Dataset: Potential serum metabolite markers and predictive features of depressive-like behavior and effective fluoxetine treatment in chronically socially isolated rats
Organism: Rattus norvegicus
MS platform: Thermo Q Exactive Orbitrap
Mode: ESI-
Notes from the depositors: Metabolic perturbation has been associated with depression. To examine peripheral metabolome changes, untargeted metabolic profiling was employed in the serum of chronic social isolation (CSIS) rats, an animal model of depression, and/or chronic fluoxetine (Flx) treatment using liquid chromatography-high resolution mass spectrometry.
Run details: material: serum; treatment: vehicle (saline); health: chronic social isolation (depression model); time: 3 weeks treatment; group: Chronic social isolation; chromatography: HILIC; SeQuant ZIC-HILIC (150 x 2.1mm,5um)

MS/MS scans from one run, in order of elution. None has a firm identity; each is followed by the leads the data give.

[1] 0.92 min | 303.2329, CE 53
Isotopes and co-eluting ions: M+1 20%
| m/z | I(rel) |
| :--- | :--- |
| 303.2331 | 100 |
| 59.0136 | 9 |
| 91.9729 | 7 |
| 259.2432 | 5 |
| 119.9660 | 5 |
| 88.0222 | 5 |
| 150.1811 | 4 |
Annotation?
Best ion formula, uncertain: C20H31O2-. A better scan would help confirm this.

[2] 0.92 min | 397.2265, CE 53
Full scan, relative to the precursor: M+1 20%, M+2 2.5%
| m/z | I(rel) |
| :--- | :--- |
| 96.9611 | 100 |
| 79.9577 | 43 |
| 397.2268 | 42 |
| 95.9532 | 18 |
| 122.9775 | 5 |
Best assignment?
Tentatively 2-[2-(2-dodecoxyethoxy)ethoxy]ethyl hydrogen sulfate, CCCCCCCCCCCCOCCOCCOCCOS(=O)(=O)O or a related isomer (C18H38O7S, [M-H]-). Estimated probability 0.58.
Structure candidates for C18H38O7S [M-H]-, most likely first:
- 2-[2-(2-dodecoxyethoxy)ethoxy]ethyl hydrogen sulfate, CCCCCCCCCCCCOCCOCCOCCOS(=O)(=O)O: 0.58
- something else: 0.42
Peak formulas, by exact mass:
- 96.9611 HO4S-
- 397.2268 C18H37O7S- (precursor)

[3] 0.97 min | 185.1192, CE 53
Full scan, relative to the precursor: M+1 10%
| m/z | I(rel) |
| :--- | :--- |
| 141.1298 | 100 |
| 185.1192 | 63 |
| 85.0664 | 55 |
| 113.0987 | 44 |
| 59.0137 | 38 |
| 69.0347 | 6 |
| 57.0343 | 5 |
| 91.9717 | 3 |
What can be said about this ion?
Losses from the precursor: CO2 to 141.1298. No formula scored well. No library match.

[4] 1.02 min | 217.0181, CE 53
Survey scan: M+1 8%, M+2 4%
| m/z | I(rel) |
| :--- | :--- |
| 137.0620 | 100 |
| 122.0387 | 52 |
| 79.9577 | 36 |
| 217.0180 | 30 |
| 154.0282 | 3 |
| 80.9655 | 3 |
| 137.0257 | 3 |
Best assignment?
Ion C8H9O5S-, likely [M-H]- of C8H10O5S; structure open. Class: Organic sulfuric acids and derivatives. Estimated probability 0.87.
Structure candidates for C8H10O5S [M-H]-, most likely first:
- 2-methoxy-4-methylphenol sulfate, COc1cc(C)ccc1OS(=O)(=O)O: 0.22
- something else: 0.78
Peak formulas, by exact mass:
- 137.0620 C8H9O2-
- 217.0180 C8H9O5S- (precursor)

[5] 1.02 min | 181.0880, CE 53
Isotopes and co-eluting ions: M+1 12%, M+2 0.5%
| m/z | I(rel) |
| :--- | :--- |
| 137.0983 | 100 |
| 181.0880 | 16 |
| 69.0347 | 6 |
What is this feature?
Ion C10H13O3-, likely [M-H]- of C10H14O3; structure open. Estimated probability 0.82.
Peak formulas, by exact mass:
- 69.0347 C4H5O-
- 137.0983 C9H13O-
- 181.0880 C10H13O3- (precursor)

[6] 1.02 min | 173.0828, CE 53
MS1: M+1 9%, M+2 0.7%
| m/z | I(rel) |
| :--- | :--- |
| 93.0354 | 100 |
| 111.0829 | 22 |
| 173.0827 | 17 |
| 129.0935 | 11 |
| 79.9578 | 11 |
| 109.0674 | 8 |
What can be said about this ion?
Ion C8H13O4-, likely [M-H]- of C8H14O4; structure open. Estimated probability 0.75.
Peak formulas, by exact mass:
- 93.0354 C6H5O-
- 173.0827 C8H13O4- (precursor)

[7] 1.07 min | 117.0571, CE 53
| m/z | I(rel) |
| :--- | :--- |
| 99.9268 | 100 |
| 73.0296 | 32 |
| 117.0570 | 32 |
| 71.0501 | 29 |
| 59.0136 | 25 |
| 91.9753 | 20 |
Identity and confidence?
No formula scored well. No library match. The spectrum may be mixed.

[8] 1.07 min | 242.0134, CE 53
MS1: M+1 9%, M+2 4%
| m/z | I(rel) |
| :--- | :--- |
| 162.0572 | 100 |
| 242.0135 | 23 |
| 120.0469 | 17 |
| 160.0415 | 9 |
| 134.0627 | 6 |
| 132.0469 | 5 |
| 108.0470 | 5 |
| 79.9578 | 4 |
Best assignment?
Ion C9H8NO5S-, likely [M-H]- of C9H9NO5S; structure open. Estimated probability 0.88.
Structure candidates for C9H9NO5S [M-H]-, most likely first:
- O=C1CCc2c(cccc2OS(=O)(=O)O)N1 (in silico): 0.14
- O=C1CCc2cccc(OS(=O)(=O)O)c2N1 (in silico): 0.03
- something else: 0.83
Peak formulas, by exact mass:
- 160.0415 C9H6NO2-
- 162.0572 C9H8NO2-
- 242.0135 C9H8NO5S- (precursor)

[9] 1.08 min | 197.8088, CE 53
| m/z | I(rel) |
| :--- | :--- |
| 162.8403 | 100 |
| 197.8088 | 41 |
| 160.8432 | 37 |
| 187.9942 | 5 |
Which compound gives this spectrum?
Reads as inorganic or metal-containing ion. A better scan would help confirm this. Estimated probability 0.78.

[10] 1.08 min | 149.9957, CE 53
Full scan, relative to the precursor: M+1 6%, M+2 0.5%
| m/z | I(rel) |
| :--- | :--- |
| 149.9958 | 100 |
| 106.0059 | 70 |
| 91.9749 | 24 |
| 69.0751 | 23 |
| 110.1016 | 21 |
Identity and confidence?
Best ion formula, uncertain: C3H5NO4P-. Estimated probability 0.50.

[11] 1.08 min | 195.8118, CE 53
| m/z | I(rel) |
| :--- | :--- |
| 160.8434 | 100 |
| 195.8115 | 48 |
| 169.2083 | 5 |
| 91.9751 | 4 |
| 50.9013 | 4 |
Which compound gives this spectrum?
Reads as inorganic or metal-containing ion. Estimated probability 0.65.

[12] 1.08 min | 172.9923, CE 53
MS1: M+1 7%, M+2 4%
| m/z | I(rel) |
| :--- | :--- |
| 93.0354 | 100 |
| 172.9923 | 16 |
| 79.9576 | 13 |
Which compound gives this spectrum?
Ion C6H5O4S-, likely [M-H]- of C6H6O4S; structure open. Estimated probability 0.87.
Structure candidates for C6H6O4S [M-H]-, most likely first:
- O-phenolsulfonic acid, O=S(=O)(O)c1ccccc1O: 0.20
- Phenylsulfate, O=S(=O)(O)Oc1ccccc1: 0.18
- Phenolsulfonic acid, O=S(=O)(O)c1ccc(O)cc1: 0.09
- m-Phenolsulfonic acid, O=S(=O)(O)c1cccc(O)c1: 0.09
- 4-oxocyclohexa-1,5-diene-1-sulfonic acid, O=C1C=CC(S(=O)(=O)O)=CC1: 0.08
- something else: 0.36
Peak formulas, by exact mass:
- 93.0354 C6H5O-
- 172.9923 C6H5O4S- (precursor)

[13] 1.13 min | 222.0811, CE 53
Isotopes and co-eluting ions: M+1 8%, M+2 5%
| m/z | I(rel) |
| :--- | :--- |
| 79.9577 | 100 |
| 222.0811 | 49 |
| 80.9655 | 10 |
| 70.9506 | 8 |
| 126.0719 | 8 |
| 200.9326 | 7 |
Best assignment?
Reads as inorganic or metal-containing ion. A better scan would help confirm this. Estimated probability 0.78.

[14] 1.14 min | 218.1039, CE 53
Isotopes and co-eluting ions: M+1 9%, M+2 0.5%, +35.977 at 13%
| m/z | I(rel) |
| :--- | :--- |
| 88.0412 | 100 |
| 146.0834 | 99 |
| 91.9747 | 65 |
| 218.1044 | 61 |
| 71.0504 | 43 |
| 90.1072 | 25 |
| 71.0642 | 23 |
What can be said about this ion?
Ion C9H16NO5-, likely [M-H]- of C9H17NO5; structure open. Estimated probability 0.89.
Structure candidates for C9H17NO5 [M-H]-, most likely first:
- pantothenic acid, CC(C)(CO)C(O)C(=O)NCCC(=O)O: 0.16
- something else: 0.84
Peak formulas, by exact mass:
- 71.0504 C4H7O-
- 88.0412 C3H6NO2-
- 146.0834 C6H12NO3-
- 218.1044 C9H16NO5- (precursor)

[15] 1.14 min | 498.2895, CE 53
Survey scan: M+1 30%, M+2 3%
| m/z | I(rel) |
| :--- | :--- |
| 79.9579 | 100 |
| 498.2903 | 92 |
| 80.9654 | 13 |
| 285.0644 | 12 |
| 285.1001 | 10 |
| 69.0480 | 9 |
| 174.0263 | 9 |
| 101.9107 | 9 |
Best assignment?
Best ion formula, uncertain: C26H44NO6S-. A better scan would help confirm this. Estimated probability 0.88.
Structure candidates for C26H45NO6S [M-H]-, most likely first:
- CC=CCCC=CCCC=CC(O)C(CS(=O)(=O)O)NC(=O)C(O)CCC=CCCCCCC: 0.10
- CC(CCC(=O)C(CN)S(=O)(=O)O)C1CCC2C3C(O)CC4CC(O)CCC4(C)C3CCC12C: 0.04
- something else: 0.86
Peak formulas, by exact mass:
- 80.9654 HO3S-
- 498.2903 C26H44NO6S- (precursor)
